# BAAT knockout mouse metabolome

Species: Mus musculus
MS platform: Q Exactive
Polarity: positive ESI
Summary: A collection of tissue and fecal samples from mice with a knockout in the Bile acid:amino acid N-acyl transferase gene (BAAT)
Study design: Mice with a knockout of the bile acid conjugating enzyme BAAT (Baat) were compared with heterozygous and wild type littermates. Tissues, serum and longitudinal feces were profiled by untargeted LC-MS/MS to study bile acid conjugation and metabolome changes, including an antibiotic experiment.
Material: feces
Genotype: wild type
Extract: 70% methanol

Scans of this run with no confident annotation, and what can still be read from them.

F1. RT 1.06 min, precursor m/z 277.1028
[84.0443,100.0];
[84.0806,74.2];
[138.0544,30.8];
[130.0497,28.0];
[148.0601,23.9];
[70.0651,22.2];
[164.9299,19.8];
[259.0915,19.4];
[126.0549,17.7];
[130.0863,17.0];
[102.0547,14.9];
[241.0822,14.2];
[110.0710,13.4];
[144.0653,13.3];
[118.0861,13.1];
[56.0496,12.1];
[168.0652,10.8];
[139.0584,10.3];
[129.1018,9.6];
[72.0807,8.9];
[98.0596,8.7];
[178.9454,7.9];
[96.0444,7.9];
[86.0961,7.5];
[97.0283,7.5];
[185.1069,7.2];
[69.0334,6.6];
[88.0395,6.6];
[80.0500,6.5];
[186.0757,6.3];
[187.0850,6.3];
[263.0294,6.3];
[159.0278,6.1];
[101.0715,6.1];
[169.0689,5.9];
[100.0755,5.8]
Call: [M+H]+ of C10H16N2O7, probably .gamma.-Glutamyl-L-glutamic Acid, NC(CCC(=O)NC(CCC(=O)O)C(=O)O)C(=O)O. Class: Carboxylic acids and derivatives. Estimated probability 0.73.
Candidates for C10H16N2O7 [M+H]+, with the chance of each: .gamma.-Glutamyl-L-glutamic Acid, NC(CCC(=O)NC(CCC(=O)O)C(=O)O)C(=O)O 73%; Glu-glu, NC(CCC(=O)O)C(=O)NC(CCC(=O)O)C(=O)O 12%; something else 15%
Fragment ions: 259.0915: C10H15N2O6+ (loss of H2O); 241.0822: C10H13N2O5+ (loss of 2 H2O); 186.0757: C8H12NO4+ (loss of C2H5NO3); 168.0652: C8H10NO3+ (loss of C2H7NO4); 159.0278: C6H7O5+ (loss of C4H10N2O2); 148.0601: C5H10NO4+ from *NC(CCC(=O)O)C(=O)O; 144.0653: C6H10NO3+ (loss of C4H7NO4); 138.0544: C7H8NO2+ (loss of C3H9NO5); 130.0863: C6H12NO2+ (loss of C4H5NO5); 130.0497: C5H8NO3+ from *C(=O)CCC(N)C(=O)O; 129.1018: C6H13N2O+ (loss of C4H4O6); 126.0549: C6H8NO2+ (loss of C4H9NO5); 118.0861: C5H12NO2+ (loss of C5H5NO5); 102.0547: C4H8NO2+ from *CCC(N)C(=O)O; 101.0715: C4H9N2O+ (loss of C6H8O6); 100.0755: C5H10NO+ (loss of C5H7NO6); 98.0596: C5H8NO+ (loss of C5H9NO6); 97.0283: C5H5O2+ (loss of C5H12N2O5); 96.0444: C5H6NO+ (loss of C5H11NO6); 88.0395: C3H6NO2+ (loss of C7H11NO5); 86.0961: C5H12N+ (loss of C5H5NO7); 84.0806: C5H10N+ (loss of C5H7NO7); 84.0443: C4H6NO+ (loss of C6H11NO6); 80.0500: C5H6N+ (loss of C5H11NO7); 72.0807: C4H10N+; 70.0651: C4H8N+; 69.0334: C4H5O+; 56.0496: C3H6N+

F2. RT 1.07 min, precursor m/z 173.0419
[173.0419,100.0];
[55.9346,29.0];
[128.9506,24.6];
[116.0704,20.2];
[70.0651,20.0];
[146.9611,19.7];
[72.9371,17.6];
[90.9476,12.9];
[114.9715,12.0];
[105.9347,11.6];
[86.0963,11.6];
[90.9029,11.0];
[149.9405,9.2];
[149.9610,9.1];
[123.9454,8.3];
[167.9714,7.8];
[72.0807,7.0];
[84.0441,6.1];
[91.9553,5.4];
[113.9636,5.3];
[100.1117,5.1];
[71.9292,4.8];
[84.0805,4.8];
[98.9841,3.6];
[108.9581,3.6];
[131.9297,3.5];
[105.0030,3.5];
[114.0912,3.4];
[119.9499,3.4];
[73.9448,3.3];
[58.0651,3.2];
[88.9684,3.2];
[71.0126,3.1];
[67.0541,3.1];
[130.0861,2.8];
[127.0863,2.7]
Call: Formula: undetermined. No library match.

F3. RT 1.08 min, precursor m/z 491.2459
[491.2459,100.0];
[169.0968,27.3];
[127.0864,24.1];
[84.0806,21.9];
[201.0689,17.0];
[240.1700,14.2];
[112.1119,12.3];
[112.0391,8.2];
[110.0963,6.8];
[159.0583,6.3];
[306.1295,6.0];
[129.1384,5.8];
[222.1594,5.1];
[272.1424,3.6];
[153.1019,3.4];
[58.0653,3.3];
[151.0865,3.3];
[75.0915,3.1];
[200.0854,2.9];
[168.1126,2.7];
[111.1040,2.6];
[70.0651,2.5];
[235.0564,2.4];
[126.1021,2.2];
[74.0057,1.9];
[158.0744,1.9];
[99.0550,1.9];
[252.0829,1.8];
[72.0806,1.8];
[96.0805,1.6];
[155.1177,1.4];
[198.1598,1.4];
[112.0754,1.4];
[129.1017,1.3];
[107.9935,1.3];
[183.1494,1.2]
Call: Low-mass fragments fit 168.1126 C8H14N3O+, 155.1177 C8H15N2O+, 153.1019 C8H13N2O+, 151.0865 C8H11N2O+, 129.1384 C7H17N2+, 127.0864 C6H11N2O+, 126.1021 C6H12N3+, 112.1119 C7H14N+, 112.0754 C6H10NO+, 112.0391 C5H6NO2+, 110.0963 C7H12N+, 99.0550 C4H7N2O+, 96.0805 C6H10N+, 84.0806 C5H10N+, 75.0915 C3H11N2+, 72.0806 C4H10N+, 70.0651 C4H8N+, 58.0653 C3H8N+. Formula: undetermined. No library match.

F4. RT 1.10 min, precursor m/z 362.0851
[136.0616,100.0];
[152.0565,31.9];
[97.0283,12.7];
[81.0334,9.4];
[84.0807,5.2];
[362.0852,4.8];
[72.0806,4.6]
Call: Likely formula C11H16N5O7P ([M+H]+, ion C11H17N5O7P+). Estimated probability 0.93.
Candidates for C11H16N5O7P [M+H]+, with the chance of each: COP(=O)(O)OCC1OC(n2cnc3c(N)ncnc32)C(O)C1O 30%; 2'-O-methyladenosine 5'-monophosphate, COC1C(O)C(COP(=O)(O)O)OC1n1cnc2c(N)ncnc21 6%; something else 64%
Fragment ions: 362.0852: C11H17N5O7P+ precursor; 152.0565: C5H6N5O+; 136.0616: C5H6N5+; 97.0283: C5H5O2+; 84.0807: C5H10N+; 81.0334: C5H5O+; 72.0806: C4H10N+

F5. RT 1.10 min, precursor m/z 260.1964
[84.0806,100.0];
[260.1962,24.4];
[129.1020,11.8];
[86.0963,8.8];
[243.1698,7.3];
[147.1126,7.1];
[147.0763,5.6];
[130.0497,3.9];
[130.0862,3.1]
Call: Tentatively H-Lys-Leu-OH, CC(C)CC(NC(=O)C(N)CCCCN)C(=O)O or a related isomer (C12H25N3O3, [M+H]+). Estimated probability 0.57.
Candidates for C12H25N3O3 [M+H]+, with the chance of each: H-Lys-Leu-OH, CC(C)CC(NC(=O)C(N)CCCCN)C(=O)O 57%; Lysyl-Isoleucine, CCC(C)C(NC(=O)C(N)CCCCN)C(=O)O 4%; something else 39%
Fragment ions: 260.1962: C12H26N3O3+ precursor; 243.1698: C12H23N2O3+ (loss of NH3); 147.1126: C6H15N2O2+ (loss of C6H11NO); 147.0763: C5H11N2O3+ (loss of C7H15N); 129.1020: C6H13N2O+ (loss of C6H13NO2); 86.0963: C5H12N+ (loss of C7H14N2O3); 84.0806: C5H10N+ (loss of C7H16N2O3)

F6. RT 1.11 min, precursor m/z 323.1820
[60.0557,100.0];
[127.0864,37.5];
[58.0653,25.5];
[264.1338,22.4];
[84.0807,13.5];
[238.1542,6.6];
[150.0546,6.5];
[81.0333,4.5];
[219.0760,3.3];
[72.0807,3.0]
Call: Best ion formula, uncertain: C14H23N6O3+. Estimated probability 0.58.
Fragment ions: 264.1338: C13H18N3O3+ (loss of CH5N3); 238.1542: C12H20N3O2+ (loss of C2H3N3O); 150.0546: C8H8NO2+ (loss of C6H15N5O); 127.0864: C6H11N2O+ (loss of C8H12N4O2); 84.0807: C5H10N+; 81.0333: C5H5O+; 58.0653: C3H8N+

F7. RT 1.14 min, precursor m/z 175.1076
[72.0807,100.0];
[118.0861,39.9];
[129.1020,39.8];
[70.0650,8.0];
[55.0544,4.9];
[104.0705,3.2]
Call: Tentatively Gly-Val, CC(C)C(NC(=O)CN)C(=O)O or a related isomer (C7H14N2O3, [M+H]+). Estimated probability 0.56.
Candidates for C7H14N2O3 [M+H]+, with the chance of each: Gly-Val, CC(C)C(NC(=O)CN)C(=O)O 56%; Glycylnorvaline, CCCC(NC(=O)CN)C(=O)O 4%; something else 40%
Fragment ions: 129.1020: C6H13N2O+ (loss of CH2O2); 118.0861: C5H12NO2+ (loss of C2H3NO); 72.0807: C4H10N+ (loss of C3H5NO3); 70.0650: C4H8N+ (loss of C3H7NO3); 55.0544: C4H7+ (loss of C3H8N2O3)

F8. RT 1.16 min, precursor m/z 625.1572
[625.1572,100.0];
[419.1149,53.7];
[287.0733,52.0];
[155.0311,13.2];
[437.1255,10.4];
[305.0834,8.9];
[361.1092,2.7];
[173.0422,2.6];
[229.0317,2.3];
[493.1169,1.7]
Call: Likely formula C22H34O19 ([M+Na]+, ion C22H34NaO19+). Class: Organooxygen compounds. Estimated probability 0.81.
Candidates for C22H34O19 [M+Na]+, with the chance of each: Ribocitrin, O=C(O)CCC(CC(=O)O)(OC1OC(CO)C(OC2OC(CO)C(O)C2OC2OC(CO)C(O)C2O)C1O)C(=O)O 46%; O=C(O)CCC(CC(=O)O)(OC1OC(CO)C(OC2OC(CO)C(O)C2O)C1OC1OC(CO)C(O)C1O)C(=O)O 18%; something else 36%
Fragment ions: 625.1572: C22H34NaO19+ precursor; 437.1255: C15H26NaO13+ (loss of C7H8O6); 419.1149: C15H24NaO12+; 361.1092: C13H22NaO10+; 305.0834: C10H18NaO9+; 287.0733: C10H16NaO8+; 229.0317: C7H10NaO7+; 173.0422: C5H10NaO5+; 155.0311: C5H8NaO4+

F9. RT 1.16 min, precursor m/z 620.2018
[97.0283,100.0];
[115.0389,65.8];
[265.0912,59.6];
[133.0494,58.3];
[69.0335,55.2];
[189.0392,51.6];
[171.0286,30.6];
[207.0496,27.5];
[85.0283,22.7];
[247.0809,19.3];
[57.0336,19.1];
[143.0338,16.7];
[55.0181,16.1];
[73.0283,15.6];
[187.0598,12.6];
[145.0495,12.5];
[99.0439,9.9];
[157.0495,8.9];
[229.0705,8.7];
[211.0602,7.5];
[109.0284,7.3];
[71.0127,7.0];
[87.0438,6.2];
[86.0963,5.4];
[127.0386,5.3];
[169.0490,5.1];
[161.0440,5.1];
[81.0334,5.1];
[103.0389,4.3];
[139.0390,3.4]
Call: Likely formula C22H34O19 ([M+NH4]+, ion C22H38NO19+). Estimated probability 0.84.
Candidates for C22H34O19 [M+NH4]+, with the chance of each: Ribocitrin, O=C(O)CCC(CC(=O)O)(OC1OC(CO)C(OC2OC(CO)C(O)C2OC2OC(CO)C(O)C2O)C1O)C(=O)O 43%; O=C(O)CCC(CC(=O)O)(OC1OC(CO)C(OC2OC(CO)C(O)C2O)C1OC1OC(CO)C(O)C1O)C(=O)O 11%; something else 46%
Fragment ions: 265.0912: C10H17O8+; 247.0809: C10H15O7+; 229.0705: C10H13O6+; 211.0602: C10H11O5+; 207.0496: C7H11O7+; 189.0392: C7H9O6+; 187.0598: C8H11O5+; 171.0286: C7H7O5+; 169.0490: C8H9O4+; 161.0440: C6H9O5+; 157.0495: C7H9O4+; 145.0495: C6H9O4+; 143.0338: C6H7O4+; 133.0494: C5H9O4+; 127.0386: C6H7O3+; 115.0389: C5H7O3+; 109.0284: C6H5O2+; 103.0389: C4H7O3+; 99.0439: C5H7O2+; 97.0283: C5H5O2+; 87.0438: C4H7O2+; 85.0283: C4H5O2+; 81.0334: C5H5O+; 73.0283: C3H5O2+; 71.0127: C3H3O2+; 69.0335: C4H5O+; 57.0336: C3H5O+; 55.0181: C3H3O+

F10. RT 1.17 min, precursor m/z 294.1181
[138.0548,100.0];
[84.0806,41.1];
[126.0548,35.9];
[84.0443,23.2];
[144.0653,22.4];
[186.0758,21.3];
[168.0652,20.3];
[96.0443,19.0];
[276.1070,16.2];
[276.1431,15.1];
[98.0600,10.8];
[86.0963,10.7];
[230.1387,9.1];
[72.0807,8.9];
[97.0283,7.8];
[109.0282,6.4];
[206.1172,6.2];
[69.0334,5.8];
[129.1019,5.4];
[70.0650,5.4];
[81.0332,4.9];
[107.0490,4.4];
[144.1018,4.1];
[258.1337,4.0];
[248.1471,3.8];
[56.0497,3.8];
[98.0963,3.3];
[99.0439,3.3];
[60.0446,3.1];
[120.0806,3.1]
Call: [M+H]+ of C11H19NO8; probably N-Acetylmuramic Acid, CC(=O)NC1C(O)OC(CO)C(O)C1OC(C)C(=O)O or a near isomer. Class: Organooxygen compounds. Estimated probability 0.86.
Candidates for C11H19NO8 [M+H]+, with the chance of each: N-Acetylmuramic Acid, CC(=O)NC1C(O)OC(CO)C(O)C1OC(C)C(=O)O 61%; something else 39%
Fragment ions: 276.1070: C11H18NO7+ (loss of H2O); 186.0758: C8H12NO4+ (loss of C3H8O4); 168.0652: C8H10NO3+ (loss of C3H10O5); 144.1018: C7H14NO2+ (loss of C4H6O6); 144.0653: C6H10NO3+ (loss of C5H10O5); 138.0548: C7H8NO2+ (loss of C4H12O6); 126.0548: C6H8NO2+ (loss of C5H12O6); 109.0282: C6H5O2+ (loss of C5H15NO6); 107.0490: C7H7O+ (loss of C4H13NO7); 98.0600: C5H8NO+ (loss of C6H12O7); 97.0283: C5H5O2+ (loss of C6H15NO6); 96.0443: C5H6NO+ (loss of C6H14O7); 86.0963: C5H12N+; 84.0806: C5H10N+; 84.0443: C4H6NO+; 81.0332: C5H5O+; 72.0807: C4H10N+; 70.0650: C4H8N+; 69.0334: C4H5O+

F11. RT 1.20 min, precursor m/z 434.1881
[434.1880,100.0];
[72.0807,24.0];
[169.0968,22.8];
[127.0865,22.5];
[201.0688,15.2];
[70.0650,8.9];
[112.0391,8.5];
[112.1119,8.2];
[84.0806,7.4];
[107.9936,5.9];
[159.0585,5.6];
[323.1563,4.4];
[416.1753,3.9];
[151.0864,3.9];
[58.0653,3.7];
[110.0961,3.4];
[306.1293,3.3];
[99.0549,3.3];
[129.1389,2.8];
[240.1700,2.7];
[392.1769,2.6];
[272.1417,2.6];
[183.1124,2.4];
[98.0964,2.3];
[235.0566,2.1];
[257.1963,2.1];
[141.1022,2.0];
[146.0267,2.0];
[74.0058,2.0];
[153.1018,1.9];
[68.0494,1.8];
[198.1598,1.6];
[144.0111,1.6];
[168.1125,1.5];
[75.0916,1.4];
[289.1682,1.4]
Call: Likely formula C17H31N5O4S2 ([M+H]+, ion C17H32N5O4S2+). Class: Carboxylic acids and derivatives. Estimated probability 0.85.
Fragment ions: 434.1880: C17H32N5O4S2+ precursor; 392.1769: C15H30N5O3S2+ (loss of C2H2O); 323.1563: C12H27N4O2S2+ (loss of C5H5NO2); 306.1293: C12H24N3O2S2+ (loss of C5H8N2O2); 289.1682: C12H25N4O2S+ (loss of C5H7NO2S); 272.1417: C12H22N3O2S+ (loss of C5H10N2O2S); 257.1963: C12H25N4O2+ (loss of C5H7NO2S2); 240.1700: C12H22N3O2+ (loss of C5H10N2O2S2); 198.1598: C10H20N3O+; 183.1124: C9H15N2O2+; 169.0968: C8H13N2O2+; 168.1125: C8H14N3O+; 159.0585: C6H11N2OS+; 153.1018: C8H13N2O+; 151.0864: C8H11N2O+; 146.0267: C5H8NO2S+; 144.0111: C5H6NO2S+; 141.1022: C7H13N2O+; 129.1389: C7H17N2+; 127.0865: C6H11N2O+; 112.1119: C7H14N+; 112.0391: C5H6NO2+; 110.0961: C7H12N+; 107.9936: C2H6NS2+; 99.0549: C4H7N2O+; 98.0964: C6H12N+; 84.0806: C5H10N+; 75.0916: C3H11N2+; 74.0058: C2H4NS+; 72.0807: C4H10N+; 70.0650: C4H8N+; 68.0494: C4H6N+; 58.0653: C3H8N+

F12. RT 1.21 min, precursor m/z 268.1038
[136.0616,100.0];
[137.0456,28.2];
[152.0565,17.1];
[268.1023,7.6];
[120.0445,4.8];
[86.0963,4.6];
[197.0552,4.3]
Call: Tentatively Adenosine, Nc1ncnc2c1ncn2C1OC(CO)C(O)C1O (C10H13N5O4, [M+H]+). Estimated probability 0.67.
Candidates for C10H13N5O4 [M+H]+, with the chance of each: Adenosine, Nc1ncnc2c1ncn2C1OC(CO)C(O)C1O 67%; something else 33%
Fragment ions: 268.1023: C10H14N5O4+ precursor; 197.0552: C8H9N2O4+ (loss of C2H5N3); 152.0565: C5H6N5O+ (loss of C5H8O3); 137.0456: C5H5N4O+ (loss of C5H9NO3); 136.0616: C5H6N5+ (loss of C5H8O4); 120.0445: C7H6NO+ (loss of C3H8N4O3)

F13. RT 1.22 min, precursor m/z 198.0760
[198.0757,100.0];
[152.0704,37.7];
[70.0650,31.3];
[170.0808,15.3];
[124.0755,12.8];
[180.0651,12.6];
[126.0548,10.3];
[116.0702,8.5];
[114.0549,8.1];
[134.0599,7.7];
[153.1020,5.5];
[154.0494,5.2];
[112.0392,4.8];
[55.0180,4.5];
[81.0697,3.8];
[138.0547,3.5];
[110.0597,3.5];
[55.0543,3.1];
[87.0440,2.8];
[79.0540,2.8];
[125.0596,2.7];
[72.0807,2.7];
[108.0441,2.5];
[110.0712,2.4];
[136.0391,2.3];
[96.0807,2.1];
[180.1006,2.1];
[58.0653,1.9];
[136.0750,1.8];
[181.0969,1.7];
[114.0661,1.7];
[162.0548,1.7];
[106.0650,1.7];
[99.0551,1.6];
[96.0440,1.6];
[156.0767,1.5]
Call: The ion is C9H12NO4+. A better scan would help confirm this. Estimated probability 0.95.
Fragment ions: 198.0757: C9H12NO4+ precursor; 180.0651: C9H10NO3+ (loss of H2O); 170.0808: C8H12NO3+ (loss of CO); 162.0548: C9H8NO2+ (loss of 2 H2O); 154.0494: C7H8NO3+ (loss of C2H4O); 152.0704: C8H10NO2+ (loss of CH2O2); 138.0547: C7H8NO2+ (loss of C2H4O2); 136.0750: C8H10NO+ (loss of CH2O3); 136.0391: C7H6NO2+ (loss of C2H6O2); 134.0599: C8H8NO+ (loss of CH2O2 + H2O); 126.0548: C6H8NO2+ (loss of C3H4O2); 125.0596: C7H9O2+ (loss of C2H3NO2); 124.0755: C7H10NO+ (loss of C2H2O3); 116.0702: C5H10NO2+ (loss of C4H2O2); 114.0549: C5H8NO2+ (loss of C4H4O2); 112.0392: C5H6NO2+ (loss of C4H6O2); 110.0597: C6H8NO+ (loss of C3H4O3); 108.0441: C6H6NO+ (loss of C3H6O3); 106.0650: C7H8N+ (loss of C2H4O4); 96.0807: C6H10N+ (loss of C3H2O4); 96.0440: C5H6NO+ (loss of C4H6O3); 87.0440: C4H7O2+ (loss of C5H5NO2); 81.0697: C6H9+ (loss of C3H3NO4); 79.0540: C6H7+ (loss of C3H5NO4); 70.0650: C4H8N+ (loss of C5H4O4); 58.0653: C3H8N+ (loss of C6H4O4); 55.0543: C4H7+ (loss of C5H5NO4); 55.0180: C3H3O+ (loss of C6H9NO3)

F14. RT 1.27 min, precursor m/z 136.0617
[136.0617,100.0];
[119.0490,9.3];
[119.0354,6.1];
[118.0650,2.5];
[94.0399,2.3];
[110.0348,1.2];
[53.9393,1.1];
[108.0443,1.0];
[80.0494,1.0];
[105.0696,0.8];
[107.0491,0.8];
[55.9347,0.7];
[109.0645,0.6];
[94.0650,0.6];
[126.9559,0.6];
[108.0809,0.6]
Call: The ion is C5H6N5+.

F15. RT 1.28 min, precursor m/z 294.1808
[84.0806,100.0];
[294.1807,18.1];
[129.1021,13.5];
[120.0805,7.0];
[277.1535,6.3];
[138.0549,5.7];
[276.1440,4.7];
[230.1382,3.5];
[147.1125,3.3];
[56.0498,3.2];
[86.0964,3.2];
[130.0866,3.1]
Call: Tentatively Lysylphenylalanine, NCCCCC(N)C(=O)NC(Cc1ccccc1)C(=O)O or a related isomer (C15H23N3O3, [M+H]+). Class: Carboxylic acids and derivatives. Estimated probability 0.56.
Candidates for C15H23N3O3 [M+H]+, with the chance of each: Lysylphenylalanine, NCCCCC(N)C(=O)NC(Cc1ccccc1)C(=O)O 56%; phenylalanyllysine, NCCCCC(NC(=O)C(N)Cc1ccccc1)C(=O)O 6%; something else 38%
Fragment ions: 294.1807: C15H24N3O3+ precursor; 277.1535: C15H21N2O3+ (loss of NH3); 138.0549: C7H8NO2+ (loss of C8H16N2O); 129.1021: C6H13N2O+ (loss of C9H11NO2); 120.0805: C8H10N+ (loss of C7H14N2O3); 84.0806: C5H10N+

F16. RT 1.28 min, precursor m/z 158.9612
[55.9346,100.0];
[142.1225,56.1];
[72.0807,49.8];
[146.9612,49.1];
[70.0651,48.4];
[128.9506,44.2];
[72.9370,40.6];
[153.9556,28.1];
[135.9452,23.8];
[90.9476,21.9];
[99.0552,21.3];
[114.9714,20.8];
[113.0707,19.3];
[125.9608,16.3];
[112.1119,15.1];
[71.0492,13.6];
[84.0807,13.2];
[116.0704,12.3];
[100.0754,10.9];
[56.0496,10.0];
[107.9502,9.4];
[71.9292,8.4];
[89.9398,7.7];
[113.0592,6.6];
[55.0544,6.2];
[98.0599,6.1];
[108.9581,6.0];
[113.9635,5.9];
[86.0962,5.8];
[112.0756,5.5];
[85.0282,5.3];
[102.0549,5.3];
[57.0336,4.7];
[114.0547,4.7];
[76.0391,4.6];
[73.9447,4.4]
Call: Likely iron adduct ion: FeC3H5NO3+. Estimated probability 0.97.
